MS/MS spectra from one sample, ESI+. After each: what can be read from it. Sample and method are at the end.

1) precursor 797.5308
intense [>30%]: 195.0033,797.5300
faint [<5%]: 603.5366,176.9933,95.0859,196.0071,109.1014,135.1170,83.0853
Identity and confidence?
Ion formula probably C42H79NaO10P+. RT = 21.2 min

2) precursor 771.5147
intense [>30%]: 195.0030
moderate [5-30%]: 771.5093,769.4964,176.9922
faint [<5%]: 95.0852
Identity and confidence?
Ion C40H77NaO10P+, likely [M+Na]+ of C40H77O10P; structure open. (p = 0.82). RT = 20.4 min

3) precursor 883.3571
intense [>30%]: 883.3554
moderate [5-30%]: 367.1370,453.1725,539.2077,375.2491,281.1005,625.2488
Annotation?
Ion formula probably C40H60NaO20+. (p = 0.89). RT = 12.9 min

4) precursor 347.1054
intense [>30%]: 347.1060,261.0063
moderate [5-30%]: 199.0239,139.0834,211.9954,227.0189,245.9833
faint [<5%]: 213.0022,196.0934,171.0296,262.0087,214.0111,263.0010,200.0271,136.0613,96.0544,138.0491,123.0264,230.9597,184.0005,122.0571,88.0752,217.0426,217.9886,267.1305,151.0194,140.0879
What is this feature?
Formula candidates: C11H20N2NaO9+ 0.25. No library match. RT = 4.8 min

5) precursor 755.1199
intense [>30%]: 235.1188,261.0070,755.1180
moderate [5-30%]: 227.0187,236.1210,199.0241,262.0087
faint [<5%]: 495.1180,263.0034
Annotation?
Formula candidates: C36H28NaO17+ 0.26. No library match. RT = 8.4 min

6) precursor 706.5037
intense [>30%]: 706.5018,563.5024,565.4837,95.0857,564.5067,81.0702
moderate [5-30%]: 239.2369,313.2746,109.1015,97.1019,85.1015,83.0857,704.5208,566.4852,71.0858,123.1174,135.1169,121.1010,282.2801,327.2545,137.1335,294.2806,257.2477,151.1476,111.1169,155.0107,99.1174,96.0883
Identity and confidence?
Losses from the precursor: C2H8NO4P to 565.4837. Tentatively the lipid PE 32:1;O (C37H72NO9P, [M+H]+). (p = 0.78). RT = 19.0 min

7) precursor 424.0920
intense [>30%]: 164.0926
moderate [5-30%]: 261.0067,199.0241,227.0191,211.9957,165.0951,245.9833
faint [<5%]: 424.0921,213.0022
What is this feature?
Formula candidates: C15H22NO11S+ 0.17. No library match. RT = 6.8 min

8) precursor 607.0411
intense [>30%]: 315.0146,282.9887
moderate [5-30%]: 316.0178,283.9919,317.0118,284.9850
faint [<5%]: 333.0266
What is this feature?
Formula candidates: C21H19O21+ 0.23. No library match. RT = 8.9 min

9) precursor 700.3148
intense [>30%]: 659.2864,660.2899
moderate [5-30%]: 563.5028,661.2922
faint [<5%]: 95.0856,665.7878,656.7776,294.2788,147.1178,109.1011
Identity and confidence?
Formula candidates: C33H50NO15+ 0.12. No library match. RT = 15.7 min

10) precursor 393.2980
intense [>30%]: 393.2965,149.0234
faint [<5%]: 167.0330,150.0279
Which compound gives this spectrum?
Ion C22H42NaO4+, likely [M+Na]+ of C22H42O4; structure open. RT = 17.7 min

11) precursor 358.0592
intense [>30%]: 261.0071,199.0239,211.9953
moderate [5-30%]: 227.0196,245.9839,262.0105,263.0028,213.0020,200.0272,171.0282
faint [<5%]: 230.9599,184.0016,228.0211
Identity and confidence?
Formula candidates: C14H16NO8S+ 0.53. Top candidate: [M+H]+ of C14H15NO8S. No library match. RT = 6.2 min

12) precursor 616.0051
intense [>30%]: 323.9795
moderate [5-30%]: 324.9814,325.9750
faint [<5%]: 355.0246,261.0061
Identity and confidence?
Reads as inorganic or metal-containing ion. (p = 0.80). RT = 9.0 min

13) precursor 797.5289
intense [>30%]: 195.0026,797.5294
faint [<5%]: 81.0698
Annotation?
Ion formula probably C42H79NaO10P+. RT = 22.5 min

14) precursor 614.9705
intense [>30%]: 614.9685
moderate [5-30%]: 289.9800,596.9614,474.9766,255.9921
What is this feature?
Reads as inorganic or metal-containing ion. (p = 0.80). RT = 11.7 min

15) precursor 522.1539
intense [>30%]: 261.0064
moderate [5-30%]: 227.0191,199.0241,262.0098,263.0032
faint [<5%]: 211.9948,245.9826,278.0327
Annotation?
Formula candidates: C26H29NNaO7S+ 0.08. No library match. RT = 4.6 min

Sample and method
Organism or sample type: Burkholderia
MS platform: impact
Treatment: untreated control
Medium: LB
Extract: ethyl acetate
Strain: Burkholderia cenocepacia J2315
Time: 24 h
Data set: Burkholderia trimethoprim LB
